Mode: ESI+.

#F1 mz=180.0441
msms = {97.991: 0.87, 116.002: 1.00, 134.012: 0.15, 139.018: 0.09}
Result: Reads as calcium adduct ion (CaC6H10N3O+). Estimated probability 0.90. It comes off at 8.7 min.

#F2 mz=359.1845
msms = {93.070: (0.09, "C7H9+"), 95.085: (0.11, "C7H11+"), 105.070: (0.09, "C8H9+"), 107.085: (0.14, "C8H11+"), 119.086: (0.12, "C9H11+"), 121.101: (0.14, "C9H13+"), 135.080: (0.08, "C9H11O+"), 145.101: (0.10, "C11H13+"), 149.097: (0.08, "C10H13O+"), 157.101: (0.10, "C12H13+"), 159.081: (0.09, "C11H11O+"), 159.117: (0.10, "C12H15+"), 169.101: (0.10, "C13H13+"), 171.116: (0.08, "C13H15+"), 173.096: (0.12, "C12H13O+"), 173.133: (0.16, "C13H17+"), 175.112: (0.09, "C12H15O+"), 185.132: (0.09, "C14H17+"), 199.112: (0.08, "C14H15O+"), 225.126: (0.08, "C16H17O+"), 226.216: 0.17, 245.153: (0.08, "C16H21O2+"), 253.159: (0.10, "C18H21O+"), 257.153: (0.08, "C17H21O2+"), 267.174: (0.08, "C19H23O+ (loss of C2H4O4)"), 295.169: (0.13, "C20H23O2+ (loss of CH2O2 + H2O)"), 295.204: 0.10, 299.165: (0.08, "C19H23O3+ (loss of C2H4O2)"), 313.180: (0.18, "C20H25O3+ (loss of CH2O2)"), 313.214: 0.09, 323.165: (0.09, "C21H23O3+ (loss of 2 H2O)"), 323.201: 0.16, 341.139: 0.08, 341.174: (0.28, "C21H25O4+ (loss of H2O)"), 341.212: 0.39, 359.184: (1.00, "C21H27O5+ (precursor)")}
Result: Ion formula C21H27O5+; adduct and structure open. Estimated probability 1.00. It comes off at 9.0 min.

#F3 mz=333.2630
msms = {79.054: (0.10, "C6H7+"), 81.070: (0.62, "C6H9+"), 83.086: (0.12, "C6H11+"), 85.065: (0.17, "C5H9O+"), 85.101: (0.22, "C6H13+"), 91.054: (0.13, "C7H7+"), 93.070: (0.17, "C7H9+"), 95.085: (0.58, "C7H11+"), 97.065: (0.10, "C6H9O+"), 105.070: (0.11, "C8H9+"), 107.085: (0.20, "C8H11+"), 109.101: (0.39, "C8H13+"), 113.096: (0.27, "C7H13O+"), 119.086: (0.19, "C9H11+"), 121.101: (0.25, "C9H13+"), 123.117: (0.26, "C9H15+"), 127.112: (0.23, "C8H15O+"), 131.086: (0.10, "C10H11+"), 133.101: (0.25, "C10H13+"), 135.117: (0.30, "C10H15+"), 139.112: (0.10, "C9H15O+"), 145.101: (0.15, "C11H13+"), 147.117: (0.20, "C11H15+"), 149.133: (0.11, "C11H17+"), 153.128: (0.09, "C10H17O+"), 159.117: (0.10, "C12H15+"), 165.128: (0.10, "C11H17O+"), 173.132: (0.10, "C13H17+"), 183.138: (0.09, "C11H19O2+"), 187.133: (0.14, "C10H19O3+"), 203.128: (0.11, "C10H19O4+"), 261.222: (0.13, "C18H29O+ (loss of H8O4)"), 273.185: 0.09, 279.232: (1.00, "C18H31O2+ (loss of 3 H2O)"), 315.158: 0.09, 315.195: 0.14}
Result: C18H37O5+; most likely C18H36O5 as [M+H]+. No structure assigned. Estimated probability 0.98. It comes off at 9.0 min.
Structure candidates for C18H36O5 [M+H]+, most likely first: 9,11,12-trihydroxyoctadecanoic acid, CCCCCCC(O)C(O)CC(O)CCCCCCCC(=O)O: 9%; 10,11,12-trihydroxyoctadecanoic acid, CCCCCCC(O)C(O)C(O)CCCCCCCCC(=O)O: 6%; 9,10,12-trihydroxyoctadecanoic acid, CCCCCCC(O)CC(O)C(O)CCCCCCCC(=O)O: 5%; not listed: 80%

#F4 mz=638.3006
msms = {87.044: (0.22, "C4H7O2+"), 108.908: 0.04, 112.889: 0.04, 145.102: 0.05, 147.118: (0.05, "C11H15+"), 155.070: (1.00, "C8H11O3+"), 173.081: (0.17, "C8H13O4+"), 191.091: (0.07, "C8H15O5+"), 241.108: (0.11, "C12H17O5+"), 259.117: (0.22, "C12H19O6+"), 277.127: 0.09, 345.156: (0.16, "C16H25O8+"), 363.165: (0.07, "C16H27O9+"), 440.320: 0.04, 479.996: 0.04}
Result: [M+NH4]+ of C28H44O15, probably CC(O)CC(=O)OC(C)CC(=O)OC(C)CC(=O)OC(C)CC(=O)OC(C)CC(=O)OC(C)CC(=O)OC(C)CC(=O)O. Estimated probability 0.74. It comes off at 8.9 min.
Structure candidates for C28H44O15 [M+NH4]+, most likely first: CC(O)CC(=O)OC(C)CC(=O)OC(C)CC(=O)OC(C)CC(=O)OC(C)CC(=O)OC(C)CC(=O)OC(C)CC(=O)O: 74%; not listed: 26%

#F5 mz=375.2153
msms = {81.070: (0.04, "C6H9+"), 93.070: (0.05, "C7H9+"), 95.086: (0.05, "C7H11+"), 105.070: (0.05, "C8H9+"), 109.101: (0.05, "C8H13+"), 111.080: (0.03, "C7H11O+"), 119.086: (0.05, "C9H11+"), 121.101: (0.06, "C9H13+"), 131.086: (0.05, "C10H11+"), 133.101: (0.04, "C10H13+"), 145.101: (0.04, "C11H13+"), 147.117: (0.05, "C11H15+"), 149.096: (0.04, "C10H13O+"), 157.101: (0.04, "C12H13+"), 159.117: (0.05, "C12H15+"), 171.117: (0.04, "C13H15+"), 173.097: (0.04, "C12H13O+"), 187.112: (0.04, "C13H15O+"), 197.132: (0.04, "C15H17+"), 209.133: (0.04, "C16H17+"), 223.149: (0.04, "C17H19+"), 235.131: 0.26, 241.123: (0.04, "C16H17O2+"), 241.159: (0.04, "C17H21O+"), 265.160: 0.03, 293.190: (0.04, "C21H25O+ (loss of CH6O4)"), 311.165: (0.05, "C20H23O3+ (loss of C2H8O2)"), 311.202: (0.06, "C21H27O2+ (loss of CH2O2 + H2O)"), 313.216: (0.06, "C21H29O2+ (loss of CH2O3)"), 329.174: (0.04, "C20H25O4+ (loss of C2H6O)"), 329.213: 0.04, 331.226: (0.12, "C21H31O3+ (loss of CO2)"), 339.198: 0.06, 357.169: 0.06, 357.207: (0.15, "C22H29O4+ (loss of H2O)"), 375.216: (1.00, "C22H31O5+ (precursor)")}
Result: Ion formula C22H31O5+; adduct and structure open. A better scan would help confirm this. Estimated probability 0.94. It comes off at 8.7 min.

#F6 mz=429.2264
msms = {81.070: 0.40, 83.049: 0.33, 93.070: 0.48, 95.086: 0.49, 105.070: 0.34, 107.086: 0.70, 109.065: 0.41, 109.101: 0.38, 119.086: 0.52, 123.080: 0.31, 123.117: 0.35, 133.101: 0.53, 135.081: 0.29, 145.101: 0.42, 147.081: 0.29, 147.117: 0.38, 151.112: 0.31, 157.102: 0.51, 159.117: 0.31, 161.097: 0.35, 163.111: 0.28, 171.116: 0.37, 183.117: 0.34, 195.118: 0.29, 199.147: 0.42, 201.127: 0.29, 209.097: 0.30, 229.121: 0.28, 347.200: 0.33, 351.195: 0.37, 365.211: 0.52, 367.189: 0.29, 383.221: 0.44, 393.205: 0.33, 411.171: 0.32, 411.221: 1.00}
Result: Neutral losses: 2 H2O to 393.205, CH2O2 to 383.221, CH2O2 + H2O to 365.211. Low-mass fragments fit 171.116 C13H15+, 159.117 C12H15+, 151.112 C10H15O+, 147.117 C11H15+, 145.101 C11H13+, 135.081 C9H11O+, 133.101 C10H13+, 123.117 C9H15+, 123.080 C8H11O+, 119.086 C9H11+, 109.101 C8H13+, 109.065 C7H9O+, 107.086 C8H11+, 105.070 C8H9+, 95.086 C7H11+, 93.070 C7H9+, 83.049 C5H7O+, 81.070 C6H9+. It comes off at 8.6 min.

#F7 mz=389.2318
msms = {81.070: (0.51, "C6H9+"), 93.070: (0.40, "C7H9+"), 95.086: (0.50, "C7H11+"), 105.070: (0.43, "C8H9+"), 107.085: (0.37, "C8H11+"), 109.065: (0.38, "C7H9O+"), 121.101: (0.42, "C9H13+"), 123.080: (0.36, "C8H11O+"), 133.101: (0.39, "C10H13+"), 135.080: (0.35, "C9H11O+"), 145.101: (0.40, "C11H13+"), 157.101: (0.46, "C12H13+"), 159.116: (0.49, "C12H15+"), 161.096: (0.42, "C11H13O+"), 171.117: (0.37, "C13H15+"), 183.117: (0.40, "C14H15+"), 185.131: 0.35, 187.112: (0.38, "C13H15O+"), 197.133: (0.37, "C15H17+"), 225.044: 0.55, 243.139: (0.40, "C16H19O2+"), 269.033: 0.64, 297.149: 0.38, 297.184: 0.41, 307.048: 1.00, 307.169: (0.35, "C21H23O2+ (loss of C2H10O3)"), 311.163: (0.37, "C20H23O3+ (loss of C3H10O2)"), 325.060: 0.77, 325.180: (0.55, "C21H25O3+ (loss of C2H8O2)"), 325.216: (0.52, "C22H29O2+ (loss of CH2O2 + H2O)"), 343.190: (0.49, "C21H27O4+ (loss of C2H6O)"), 353.174: 0.37, 353.209: 0.36, 371.180: 0.98, 371.222: (0.68, "C23H31O4+ (loss of H2O)"), 389.232: (0.98, "C23H33O5+ (precursor)")}
Result: Ion formula probably C23H33O5+. Estimated probability 0.81. It comes off at 8.9 min.
Structure candidates for C23H32O5 [M+H]+, most likely first: tanghinigenin, CC12CCC(O)CC1CC1OC13C2CCC1(C)C(C2=CC(=O)OC2)CCC13O: 4%; cannogenin, CC12CCC3C(CCC4CC(O)CCC43C=O)C1(O)CCC2C1=CC(=O)OC1: 4%; CC12CCC3C(CCC1C1=CC(=O)OC1)(CCC1C(O)C(O)CCC13C)C2=O: 3%; not listed: 89%

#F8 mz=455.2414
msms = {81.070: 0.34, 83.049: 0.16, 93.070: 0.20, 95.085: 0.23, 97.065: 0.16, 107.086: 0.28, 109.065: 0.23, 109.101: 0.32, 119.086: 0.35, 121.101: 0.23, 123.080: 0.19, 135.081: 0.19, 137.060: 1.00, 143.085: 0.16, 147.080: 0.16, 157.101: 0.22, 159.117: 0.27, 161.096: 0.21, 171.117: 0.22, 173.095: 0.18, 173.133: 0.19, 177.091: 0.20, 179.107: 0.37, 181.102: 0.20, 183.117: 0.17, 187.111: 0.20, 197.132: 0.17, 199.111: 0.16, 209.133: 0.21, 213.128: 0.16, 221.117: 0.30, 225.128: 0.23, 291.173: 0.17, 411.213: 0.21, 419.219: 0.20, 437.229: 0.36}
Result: Low-mass fragments fit 171.117 C13H15+, 159.117 C12H15+, 157.101 C12H13+, 143.085 C11H11+, 135.081 C9H11O+, 123.080 C8H11O+, 121.101 C9H13+, 119.086 C9H11+, 109.101 C8H13+, 109.065 C7H9O+, 107.086 C8H11+, 97.065 C6H9O+, 95.085 C7H11+, 93.070 C7H9+, 83.049 C5H7O+, 81.070 C6H9+. Candidate ion formulas, none certain: C20H40O9P+ 0.31. It comes off at 9.1 min.

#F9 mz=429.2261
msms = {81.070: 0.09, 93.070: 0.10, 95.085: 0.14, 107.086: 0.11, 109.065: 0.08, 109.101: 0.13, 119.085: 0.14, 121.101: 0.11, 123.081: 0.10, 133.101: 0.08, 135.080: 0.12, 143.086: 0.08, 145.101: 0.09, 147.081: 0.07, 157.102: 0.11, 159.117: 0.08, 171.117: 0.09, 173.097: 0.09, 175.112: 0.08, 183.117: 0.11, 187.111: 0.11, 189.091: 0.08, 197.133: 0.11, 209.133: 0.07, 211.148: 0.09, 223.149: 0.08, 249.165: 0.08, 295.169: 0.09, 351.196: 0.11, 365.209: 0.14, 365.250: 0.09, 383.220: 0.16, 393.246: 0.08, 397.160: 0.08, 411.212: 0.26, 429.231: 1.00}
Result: Neutral losses: CH2O2 to 383.220, CH2O2 + H2O to 365.209. Low-mass fragments fit 171.117 C13H15+, 159.117 C12H15+, 157.102 C12H13+, 145.101 C11H13+, 143.086 C11H11+, 133.101 C10H13+, 123.081 C8H11O+, 121.101 C9H13+, 119.085 C9H11+, 109.101 C8H13+, 109.065 C7H9O+, 107.086 C8H11+, 95.085 C7H11+, 93.070 C7H9+, 81.070 C6H9+. It comes off at 9.0 min.

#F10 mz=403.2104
msms = {81.070: (0.16, "C6H9+"), 93.070: (0.15, "C7H9+"), 95.086: (0.19, "C7H11+"), 97.065: (0.11, "C6H9O+"), 107.086: (0.22, "C8H11+"), 109.065: (0.14, "C7H9O+"), 109.101: (0.18, "C8H13+"), 119.086: (0.21, "C9H11+"), 121.101: (0.13, "C9H13+"), 125.060: (0.11, "C7H9O2+"), 133.101: (0.17, "C10H13+"), 135.118: (0.11, "C10H15+"), 137.096: (0.17, "C9H13O+"), 145.101: (0.12, "C11H13+"), 157.101: (0.12, "C12H13+"), 159.117: (0.13, "C12H15+"), 161.096: (0.11, "C11H13O+"), 163.075: (0.11, "C10H11O2+"), 171.117: (0.16, "C13H15+"), 173.096: (0.13, "C12H13O+"), 185.133: (0.14, "C14H17+"), 187.149: (0.12, "C14H19+"), 211.111: 0.10, 213.127: (0.12, "C15H17O+"), 241.123: (0.12, "C16H17O2+"), 265.159: (0.11, "C19H21O+"), 283.170: (0.12, "C19H23O2+"), 297.185: (0.11, "C20H25O2+"), 325.179: (0.10, "C21H25O3+ (loss of C2H6O3)"), 339.196: (0.23, "C22H27O3+ (loss of CH2O2 + H2O)"), 357.204: 0.22, 367.187: 0.11, 367.226: 0.18, 385.199: 0.25, 385.240: 0.15, 403.209: (1.00, "C23H31O6+ (precursor)")}
Result: Ion formula probably C23H31O6+. Estimated probability 0.87. It comes off at 9.0 min.

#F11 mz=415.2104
msms = {81.070: (0.09, "C6H9+"), 93.070: (0.10, "C7H9+"), 95.086: (0.09, "C7H11+"), 105.070: (0.09, "C8H9+"), 107.085: (0.13, "C8H11+"), 109.065: (0.09, "C7H9O+"), 109.101: (0.08, "C8H13+"), 119.086: (0.11, "C9H11+"), 121.101: (0.09, "C9H13+"), 123.080: (0.08, "C8H11O+"), 123.117: (0.07, "C9H15+"), 131.085: (0.08, "C10H11+"), 135.080: (0.07, "C9H11O+"), 145.102: (0.10, "C11H13+"), 157.101: (0.12, "C12H13+"), 159.117: (0.07, "C12H15+"), 161.096: (0.07, "C11H13O+"), 163.112: (0.07, "C11H15O+"), 165.091: (0.07, "C10H13O2+"), 169.102: (0.08, "C13H13+"), 171.117: (0.09, "C13H15+"), 173.096: (0.08, "C12H13O+"), 173.133: (0.08, "C13H17+"), 175.111: (0.08, "C12H15O+"), 187.112: (0.07, "C13H15O+"), 197.132: (0.08, "C15H17+"), 211.112: (0.07, "C15H15O+"), 213.128: (0.08, "C15H17O+"), 223.149: (0.09, "C17H19+"), 351.234: 0.10, 369.205: (0.09, "C23H29O4+ (loss of CH2O2)"), 379.188: 0.08, 379.230: 0.10, 397.195: 0.20, 397.242: 0.11, 415.211: (1.00, "C24H31O6+ (precursor)")}
Result: Ion formula probably C24H31O6+. A better scan would help confirm this. Estimated probability 0.84. It comes off at 8.7 min.

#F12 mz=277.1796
msms = {179.107: (0.11, "C11H15O2+ (loss of C6H10O)"), 219.138: 0.02, 230.956: 0.03, 235.169: (1.00, "C15H23O2+ (loss of C2H2O)"), 277.180: (0.94, "C17H25O3+ (precursor)")}
Result: C17H25O3+; most likely C17H24O3 as [M+H]+. No structure assigned. Estimated probability 0.74. It comes off at 9.1 min.
Structure candidates for C17H24O3 [M+H]+, most likely first: (3,6-ditert-butyl-2-formylphenyl) acetate, CC(=O)Oc1c(C(C)(C)C)ccc(C(C)(C)C)c1C=O: 9%; (2,6-ditert-butyl-4-formylphenyl) acetate, CC(=O)Oc1c(C(C)(C)C)cc(C=O)cc1C(C)(C)C: 4%; CC(=O)OC=C1C=C(C(C)(C)C)C(=O)C(C(C)(C)C)=C1: 3%; not listed: 84%

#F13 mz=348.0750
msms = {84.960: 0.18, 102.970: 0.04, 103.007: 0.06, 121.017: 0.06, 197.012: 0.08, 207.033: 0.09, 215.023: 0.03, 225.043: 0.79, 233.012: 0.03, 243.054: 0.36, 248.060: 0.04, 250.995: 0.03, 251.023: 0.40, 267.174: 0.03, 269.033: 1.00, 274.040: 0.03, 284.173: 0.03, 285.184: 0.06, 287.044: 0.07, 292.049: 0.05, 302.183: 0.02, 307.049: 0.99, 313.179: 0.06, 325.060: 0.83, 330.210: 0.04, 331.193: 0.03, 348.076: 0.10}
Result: Reads as metal adduct ion. Estimated probability 0.64. It comes off at 9.0 min.

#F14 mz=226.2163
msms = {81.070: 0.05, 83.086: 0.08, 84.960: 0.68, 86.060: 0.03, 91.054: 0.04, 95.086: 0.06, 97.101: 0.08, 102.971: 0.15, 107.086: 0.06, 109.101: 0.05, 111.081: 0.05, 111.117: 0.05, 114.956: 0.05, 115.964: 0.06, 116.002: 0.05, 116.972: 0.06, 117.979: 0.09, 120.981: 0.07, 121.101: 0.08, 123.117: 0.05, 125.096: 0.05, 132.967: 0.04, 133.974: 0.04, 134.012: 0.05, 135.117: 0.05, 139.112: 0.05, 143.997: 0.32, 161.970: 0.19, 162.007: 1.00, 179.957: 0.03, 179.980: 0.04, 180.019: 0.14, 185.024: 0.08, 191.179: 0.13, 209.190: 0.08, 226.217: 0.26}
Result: Ion formula probably C14H28NO+. Another ion of the same compound would help confirm this. Much of the strong signal is not assigned to this ion. It comes off at 8.9 min.

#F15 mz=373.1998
msms = {93.070: (0.05, "C7H9+"), 105.070: (0.05, "C8H9+"), 107.086: (0.09, "C8H11+"), 109.065: (0.08, "C7H9O+"), 109.101: (0.06, "C8H13+"), 119.085: (0.08, "C9H11+"), 121.101: (0.05, "C9H13+"), 145.101: (0.06, "C11H13+"), 147.081: (0.05, "C10H11O+"), 157.102: (0.08, "C12H13+"), 159.080: (0.05, "C11H11O+"), 159.117: (0.07, "C12H15+"), 173.096: (0.05, "C12H13O+"), 173.132: (0.06, "C13H17+"), 183.116: (0.06, "C14H15+"), 185.133: (0.06, "C14H17+"), 195.117: (0.05, "C15H15+"), 203.107: (0.05, "C13H15O2+"), 205.122: (0.05, "C13H17O2+"), 211.112: (0.07, "C15H15O+"), 225.128: (0.06, "C16H17O+"), 253.122: (0.05, "C17H17O2+"), 267.138: (0.05, "C18H19O2+"), 281.190: (0.06, "C20H25O+ (loss of C2H4O4)"), 291.173: (0.05, "C21H23O+ (loss of CH6O4)"), 295.170: (0.05, "C20H23O2+ (loss of C2H6O3)"), 309.185: (0.10, "C21H25O2+ (loss of CH2O2 + H2O)"), 313.180: (0.07, "C20H25O3+ (loss of C2H4O2)"), 327.161: 0.05, 327.197: 0.11, 329.211: (0.04, "C21H29O3+ (loss of CO2)"), 337.180: (0.08, "C22H25O3+ (loss of 2 H2O)"), 355.154: 0.05, 355.190: (0.23, "C22H27O4+ (loss of H2O)"), 355.227: 0.06, 373.200: (1.00, "C22H29O5+ (precursor)")}
Result: Ion formula probably C22H29O5+. Estimated probability 0.64. It comes off at 8.7 min.

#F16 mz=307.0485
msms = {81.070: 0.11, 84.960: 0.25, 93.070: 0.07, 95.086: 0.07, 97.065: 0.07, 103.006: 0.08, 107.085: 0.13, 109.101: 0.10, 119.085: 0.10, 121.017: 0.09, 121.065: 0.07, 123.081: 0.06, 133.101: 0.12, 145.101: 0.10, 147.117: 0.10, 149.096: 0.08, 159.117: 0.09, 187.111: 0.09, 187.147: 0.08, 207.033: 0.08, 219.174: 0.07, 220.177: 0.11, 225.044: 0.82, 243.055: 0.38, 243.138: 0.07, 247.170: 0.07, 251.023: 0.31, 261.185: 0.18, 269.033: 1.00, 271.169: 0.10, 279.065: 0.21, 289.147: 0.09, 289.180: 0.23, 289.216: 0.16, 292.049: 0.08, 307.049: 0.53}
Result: Reads as metal adduct ion. A better scan would help confirm this. Estimated probability 0.86. It comes off at 9.0 min.

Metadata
Source given for the study: environmental samples
MS platform: Q Exactive
Material: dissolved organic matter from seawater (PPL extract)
Setting: oxycline
Extract: solid phase extraction (PPL), methanol
Method: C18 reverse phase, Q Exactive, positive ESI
Project: Lab ETNP 2017 and 2018
Repository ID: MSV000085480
